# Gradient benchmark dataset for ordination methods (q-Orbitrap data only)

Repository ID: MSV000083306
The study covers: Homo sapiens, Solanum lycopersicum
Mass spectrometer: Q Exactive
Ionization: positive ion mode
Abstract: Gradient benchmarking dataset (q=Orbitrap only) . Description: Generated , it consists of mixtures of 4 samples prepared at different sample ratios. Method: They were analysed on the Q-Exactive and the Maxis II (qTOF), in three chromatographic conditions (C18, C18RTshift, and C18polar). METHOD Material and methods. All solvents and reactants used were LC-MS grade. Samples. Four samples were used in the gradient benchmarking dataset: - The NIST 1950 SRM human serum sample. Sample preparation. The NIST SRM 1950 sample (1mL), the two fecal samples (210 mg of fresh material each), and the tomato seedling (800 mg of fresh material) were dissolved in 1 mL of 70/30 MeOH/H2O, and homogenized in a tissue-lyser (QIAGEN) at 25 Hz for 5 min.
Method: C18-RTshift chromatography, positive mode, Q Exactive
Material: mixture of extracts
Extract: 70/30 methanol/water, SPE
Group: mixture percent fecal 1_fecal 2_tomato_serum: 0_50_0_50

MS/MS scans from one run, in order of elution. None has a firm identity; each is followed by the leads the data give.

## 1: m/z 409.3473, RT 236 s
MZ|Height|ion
81.0702|33|C6H9+
95.0857|26|C7H11+
109.1012|20|C8H13+
123.1167|13|C9H15+
149.0963|100|C10H13O+
175.1120|70|C12H15O+
189.1277|93|C13H17O+
201.1280|26|C14H17O+
203.1435|14|C14H19O+
409.3470|41|precursor
Interpretation: Ion C29H45O+, likely [M+H]+ of C29H44O; structure open. Class: Prenol lipids. Confidence 0.75.
Candidates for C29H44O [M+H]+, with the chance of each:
CC(C)=CCCC(C)=CCCC(C)=CCCC1(C)CCc2cc(C)c(C)c(C)c2O1: 0.05
CC(C)=CCCC(C)=CCCC(C)=CCCC1(C)CCc2c(C)c(C)cc(C)c2O1: 0.05
CC(C)=CCCC(C)=CCCC(C)=CCCC1(C)CCc2c(cc(C)c(C)c2C)O1: 0.04
CC(C)=CCCCC(C)=CCCC(C)=CCCC1(C)CCc2ccc(C)c(C)c2O1: 0.03
something else: 0.83

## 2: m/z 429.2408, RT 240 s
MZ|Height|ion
81.0701|17|C6H9+
95.0856|19|C7H11+
149.0964|100|C10H13O+
150.0997|52|
151.0755|38|C9H11O2+
175.1119|18|C12H15O+
176.1152|14|
177.0914|21|C11H13O2+
189.1278|40|C13H17O+
190.1310|43|
Interpretation: [M+K]+ of C24H38O4; best candidate, uncertain: 12-Ketolithocholic acid, CC(CCC(=O)O)C1CCC2C3CCC4CC(O)CCC4(C)C3CC(=O)C12C. Another ion of the same compound would help confirm this. Confidence 0.52.

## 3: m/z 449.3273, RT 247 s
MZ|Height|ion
95.0856|19|C7H11+
115.0756|18|C6H11O2+
255.2108|30|C19H27+
273.2216|26|C19H29O+
286.2463|40|
317.2489|22|C21H33O2+
388.1945|23|
406.2051|100|
413.3050|26|C27H41O3+
449.3304|27|precursor
Interpretation: Tentative composition C27H45O5+. Confidence 0.56.

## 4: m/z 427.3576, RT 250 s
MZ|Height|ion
81.0702|7|C6H9+
95.0856|8|C7H11+
121.1014|6|
149.0963|100|C10H13O+
175.1120|15|C12H15O+
189.1275|47|C13H17O+
203.1434|10|C14H19O+
285.2429|9|
286.2462|55|
427.3594|11|precursor
Interpretation: Tentative composition C29H47O2+. Confidence 0.74.
Candidates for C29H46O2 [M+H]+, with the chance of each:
Cholesta-3,5-dien-3-ol acetate, CC(=O)OC1=CC2=CCC3C(CCC4(C)C(C(C)CCCC(C)C)CCC34)C2(C)CC1: 0.10
CC(C)=CCCC(C)=CCCC(C)CCCC1(C)CCc2c(C)c(O)c(C)c(C)c2O1: 0.08
something else: 0.82

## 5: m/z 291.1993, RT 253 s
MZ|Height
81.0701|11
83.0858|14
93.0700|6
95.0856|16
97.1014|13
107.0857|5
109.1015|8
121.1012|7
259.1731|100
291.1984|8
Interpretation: Precursor loses CH4O to 259.1731. Candidate ion formulas, none certain: C15H31O3S+ 0.69. The first would be C15H30O3S as [M+H]+. Under C15H31O3S+: main product ions: 259.1731 C14H27O2S+, 109.1015 C8H13+, 107.0857 C8H11+, 97.1014 C7H13+, 95.0856 C7H11+, 93.0700 C7H9+, 83.0858 C6H11+, 81.0701 C6H9+.

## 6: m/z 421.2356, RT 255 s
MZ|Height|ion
71.0860|23|C5H11+
81.0702|16|C6H9+
95.0857|29|C7H11+
98.9843|60|H4O4P+
109.1014|16|C8H13+
137.0000|65|C3H6O4P+
155.0107|100|C3H8O5P+
193.0261|15|C6H10O5P+
285.2429|61|C17H33O3+
421.2348|66|precursor
Interpretation: Probably LPG 14:0, C20H41O9P, as [M+H-2H2O]+. Confidence 0.73.

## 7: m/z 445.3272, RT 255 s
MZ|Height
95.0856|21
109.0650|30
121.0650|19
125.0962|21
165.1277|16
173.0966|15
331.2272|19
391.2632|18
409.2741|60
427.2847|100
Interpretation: Fragments with one fitting formula: 165.1277 C11H17O+, 125.0962 C8H13O+, 121.0650 C8H9O+, 109.0650 C7H9O+, 95.0856 C7H11+.

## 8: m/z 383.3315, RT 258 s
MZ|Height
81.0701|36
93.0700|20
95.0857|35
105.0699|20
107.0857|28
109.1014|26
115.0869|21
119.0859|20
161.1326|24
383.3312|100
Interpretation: Fragments with one fitting formula: 161.1326 C12H17+, 119.0859 C9H11+, 115.0869 C5H11N2O+, 109.1014 C8H13+, 107.0857 C8H11+, 105.0699 C8H9+, 95.0857 C7H11+, 93.0700 C7H9+, 81.0701 C6H9+.

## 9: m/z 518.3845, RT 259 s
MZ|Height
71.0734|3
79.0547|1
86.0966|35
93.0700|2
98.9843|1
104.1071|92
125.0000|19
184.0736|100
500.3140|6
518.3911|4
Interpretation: Fragments with one fitting formula: 104.1071 C5H14NO+, 86.0966 C5H12N+.

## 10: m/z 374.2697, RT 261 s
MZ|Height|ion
72.0812|82|C4H10N+
74.0970|22|C4H12N+
77.0060|12|
107.0493|26|C7H7O+
132.0449|9|C8H6NO+
133.0650|12|C9H9O+
145.0650|8|C10H9O+
170.1540|17|C10H20NO+
187.1121|15|C13H15O+
374.2699|100|precursor
Interpretation: Tentative composition C23H36NO3+. Confidence 0.77.

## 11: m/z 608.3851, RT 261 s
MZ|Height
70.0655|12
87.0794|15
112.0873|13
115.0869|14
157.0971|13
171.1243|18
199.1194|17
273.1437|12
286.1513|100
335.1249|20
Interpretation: Fragments with one fitting formula: 171.1243 C7H15N4O+, 157.0971 C7H13N2O2+, 115.0869 C5H11N2O+, 112.0873 C5H10N3+, 70.0655 C4H8N+.

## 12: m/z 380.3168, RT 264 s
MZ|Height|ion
123.0681|1|
136.0757|3|C8H10NO+
167.0944|20|C9H13NO2+•
180.1021|3|C10H14NO2+
181.1097|1|
194.1170|2|C11H16NO2+
222.1494|2|C13H20NO2+
264.2685|2|C18H34N+
318.2801|10|C21H36NO+
380.3166|100|precursor
Interpretation: Tentative composition C23H42NO3+. Confidence 0.67.

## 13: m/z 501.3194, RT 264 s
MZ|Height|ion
109.1012|2|C8H13+
187.0370|3|C9H8NaO3+
264.2691|3|
337.2715|14|C19H38NaO3+
351.2504|8|C19H36NaO4+
376.2382|1|
443.3089|2|
482.0271|1|
483.3519|2|
501.3198|100|precursor
Interpretation: Tentative composition C28H46NaO6+. Confidence 0.66.

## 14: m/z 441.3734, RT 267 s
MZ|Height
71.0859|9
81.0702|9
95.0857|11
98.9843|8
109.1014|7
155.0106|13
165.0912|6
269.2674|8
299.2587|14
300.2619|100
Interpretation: Tentative composition C30H49O2+. Some main peaks are unassigned, so the spectrum may be mixed.

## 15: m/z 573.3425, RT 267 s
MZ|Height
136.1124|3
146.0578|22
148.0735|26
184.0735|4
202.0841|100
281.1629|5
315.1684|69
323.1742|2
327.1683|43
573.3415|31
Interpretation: Candidate ion formulas, none certain: C32H46N4NaO4+ 0.11.

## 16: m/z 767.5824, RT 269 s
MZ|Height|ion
81.0702|11|C6H9+
95.0857|10|C7H11+
107.0857|8|C8H11+
109.1014|8|C8H13+
135.1170|10|C10H15+
147.1172|8|C11H15+
161.1327|8|C12H17+
215.1798|9|C16H23+
339.2688|14|C24H35O+
357.2794|100|C24H37O2+
Interpretation: [M+H]+ of C48H78O7; a weak lead is CC(CCC(=O)OC1CCC2(C)C(CCC3C2CC(O)C2(C)C(C(C)CCC(=O)O)CCC32)C1)C1CCC2C3CCC4CC(O)CCC4(C)C3CC(O)C12C or something close to it. Class: Steroids and steroid derivatives. Confidence 0.51.

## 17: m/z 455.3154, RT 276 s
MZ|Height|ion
81.0701|10|C6H9+
95.0859|14|C7H11+
107.0855|7|C8H11+
109.1012|7|C8H13+
119.0858|10|C9H11+
133.1011|8|C10H13+
149.0964|7|C10H13O+
165.0913|14|C10H13O2+
300.2611|7|
455.3136|100|precursor
Interpretation: Tentative composition C29H43O4+. Confidence 0.77.

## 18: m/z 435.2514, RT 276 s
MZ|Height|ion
81.0702|26|C6H9+
95.0858|39|C7H11+
98.9843|77|H4O4P+
109.1015|25|C8H13+
137.0000|80|C3H6O4P+
154.9422|29|
155.0105|100|C3H8O5P+
172.9523|59|
299.2582|77|C18H35O3+
435.2509|74|precursor
Interpretation: A weak lead: LPG 15:0, C21H43O9P, [M+H-2H2O]+. Confidence 0.58.

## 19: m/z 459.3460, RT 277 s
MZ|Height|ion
81.0701|7|C6H9+
95.0857|9|C7H11+
149.0963|17|C10H13O+
154.9419|10|
165.0914|12|C10H13O2+
172.9524|18|
210.9684|6|
228.9779|8|
435.1823|7|
459.3453|100|precursor
Interpretation: Tentative composition C29H47O4+. A better scan would help confirm this. Confidence 0.70.

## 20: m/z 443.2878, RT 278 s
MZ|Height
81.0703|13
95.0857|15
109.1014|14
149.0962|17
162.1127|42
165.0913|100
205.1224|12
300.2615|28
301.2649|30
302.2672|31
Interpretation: Precursor loses C2H8NO4P to 302.2672. Fragments with one fitting formula: 165.0913 C10H13O2+, 162.1127 C7H16NO3+, 149.0962 C10H13O+, 109.1014 C8H13+, 95.0857 C7H11+, 81.0703 C6H9+. Candidate ion formulas, none certain: C21H39N4O6+ 0.08.

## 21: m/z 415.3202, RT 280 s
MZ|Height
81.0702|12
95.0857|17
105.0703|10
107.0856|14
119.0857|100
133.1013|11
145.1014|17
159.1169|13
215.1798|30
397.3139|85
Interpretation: Fragments with one fitting formula: 159.1169 C12H15+, 145.1014 C11H13+, 133.1013 C10H13+, 119.0857 C9H11+, 107.0856 C8H11+, 105.0703 C8H9+, 95.0857 C7H11+, 81.0702 C6H9+.

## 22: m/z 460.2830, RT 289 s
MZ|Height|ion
81.0702|20|C6H9+
95.0857|26|C7H11+
109.1014|19|C8H13+
119.0858|24|C9H11+
149.0963|28|C10H13O+
165.0914|100|C10H13O2+
166.0953|19|
179.0704|39|C10H11O3+
203.1066|18|C13H15O2+
205.1225|16|C13H17O2+
Interpretation: Tentative composition C23H43NO6P+. Another ion of the same compound would help confirm this. Confidence 0.85.

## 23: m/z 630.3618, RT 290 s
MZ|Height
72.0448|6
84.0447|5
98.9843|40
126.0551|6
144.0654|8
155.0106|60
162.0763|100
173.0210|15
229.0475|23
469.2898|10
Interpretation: Fragments with one fitting formula: 162.0763 C6H12NO4+, 144.0654 C6H10NO3+, 126.0551 C6H8NO2+, 84.0447 C4H6NO+, 72.0448 C3H6NO+. Candidate ion formulas, none certain: C28H57NO12P+ 0.26; C33H53NNaO9+ 0.14.

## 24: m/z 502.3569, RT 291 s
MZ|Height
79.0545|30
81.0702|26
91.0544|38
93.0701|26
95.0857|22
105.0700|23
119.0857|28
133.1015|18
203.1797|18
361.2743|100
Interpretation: Fragments with one fitting formula: 133.1015 C10H13+, 119.0857 C9H11+, 105.0700 C8H9+, 95.0857 C7H11+, 93.0701 C7H9+, 91.0544 C7H7+, 81.0702 C6H9+, 79.0545 C6H7+.

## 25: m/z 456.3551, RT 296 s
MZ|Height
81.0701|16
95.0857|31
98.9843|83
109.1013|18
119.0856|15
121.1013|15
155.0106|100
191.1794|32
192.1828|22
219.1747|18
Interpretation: Fragments with one fitting formula: 119.0856 C9H11+, 109.1013 C8H13+, 95.0857 C7H11+, 81.0701 C6H9+.

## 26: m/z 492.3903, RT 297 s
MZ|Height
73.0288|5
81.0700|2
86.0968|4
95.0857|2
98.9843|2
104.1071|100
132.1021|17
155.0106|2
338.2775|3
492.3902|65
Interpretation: Fragments with one fitting formula: 132.1021 C6H14NO2+, 104.1071 C5H14NO+. Candidate ion formulas, none certain: C26H54NO7+ 0.86.

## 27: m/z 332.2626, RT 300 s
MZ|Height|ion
74.0604|16|C3H8NO+
81.0702|19|C6H9+
83.0858|27|C6H11+
95.0857|15|C7H11+
97.1014|21|C7H13+
121.1014|19|
135.1170|22|C10H15+
219.2112|28|C16H27+
237.2217|29|C16H29O+
315.2357|100|C18H35O2S+
Interpretation: Tentative composition C18H38NO2S+. Confidence 0.74.

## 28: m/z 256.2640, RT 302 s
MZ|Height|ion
71.0496|5|C4H7O+
81.0701|12|C6H9+
83.0857|6|C6H11+
84.9599|2|
95.0857|17|C7H11+
97.1014|4|C7H13+
109.1014|7|C8H13+
123.1171|2|C9H15+
238.2535|3|C16H32N+
256.2638|100|precursor
Interpretation: Ion C16H34NO+, likely [M+H]+ of C16H33NO; structure open. Confidence 0.76.
Candidates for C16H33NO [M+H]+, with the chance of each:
CCCCCCCCCCCC=CCC(N)CO (in silico): 0.09
16-aminohexadecan-2-one, CC(=O)CCCCCCCCCCCCCCN: 0.06
something else: 0.85

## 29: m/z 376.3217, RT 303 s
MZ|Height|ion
81.0702|44|C6H9+
93.0700|35|C7H9+
95.0858|49|C7H11+
107.0858|44|C8H11+
121.1013|45|
135.1169|45|C10H15+
149.1327|34|C11H17+
323.2734|94|C24H35+
341.2844|82|C24H37O+
358.3110|100|C24H40NO+
Interpretation: [M+H]+ of C24H41NO2; a weak lead is CC(CCC(N)=O)C1CCC2C3CCC4CC(O)CCC4(C)C3CCC12C or something close to it. Class: Steroids and steroid derivatives. Confidence 0.52.
Candidates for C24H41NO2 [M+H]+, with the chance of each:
CC(CCC(N)=O)C1CCC2C3CCC4CC(O)CCC4(C)C3CCC12C: 0.19
CC(CCC(N)=O)C1CCC2C3C(O)CC4CCCCC4(C)C3CCC12C: 0.13
something else: 0.68

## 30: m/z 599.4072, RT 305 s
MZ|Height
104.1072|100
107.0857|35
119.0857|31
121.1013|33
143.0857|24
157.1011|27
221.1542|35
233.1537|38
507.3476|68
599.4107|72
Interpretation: Fragments with one fitting formula: 157.1011 C12H13+, 143.0857 C11H11+, 119.0857 C9H11+, 107.0857 C8H11+, 104.1072 C5H14NO+. Candidate ion formulas, none certain: C35H55N2O6+ 0.32.

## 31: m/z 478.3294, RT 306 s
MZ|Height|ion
86.0966|76|C5H12N+
125.0000|26|C2H6O4P+
163.0160|23|C5H8O4P+
164.0836|15|
165.0914|68|C10H13O2+
205.1214|17|
419.2569|16|C21H40O6P+
442.3441|13|
460.3559|43|
478.3289|100|precursor
Interpretation: A weak lead: LPC 16:0, C24H50NO7P, [M+H-H2O]+. Confidence 0.55.

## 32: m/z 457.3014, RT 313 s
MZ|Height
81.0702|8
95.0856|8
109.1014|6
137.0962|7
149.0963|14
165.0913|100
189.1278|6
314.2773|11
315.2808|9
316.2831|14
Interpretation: Fragments with one fitting formula: 165.0913 C10H13O2+, 149.0963 C10H13O+, 137.0962 C9H13O+, 109.1014 C8H13+, 95.0856 C7H11+, 81.0702 C6H9+. Candidate ion formulas, none certain: C21H45O10+ 0.44.

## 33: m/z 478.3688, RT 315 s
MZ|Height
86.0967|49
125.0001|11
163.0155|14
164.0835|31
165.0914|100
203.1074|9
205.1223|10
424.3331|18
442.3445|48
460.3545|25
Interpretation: Fragments with one fitting formula: 165.0914 C10H13O2+, 86.0967 C5H12N+.

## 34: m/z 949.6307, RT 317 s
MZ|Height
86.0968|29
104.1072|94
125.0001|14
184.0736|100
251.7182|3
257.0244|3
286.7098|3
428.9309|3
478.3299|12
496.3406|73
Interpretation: Fragments with one fitting formula: 104.1072 C5H14NO+, 86.0968 C5H12N+.
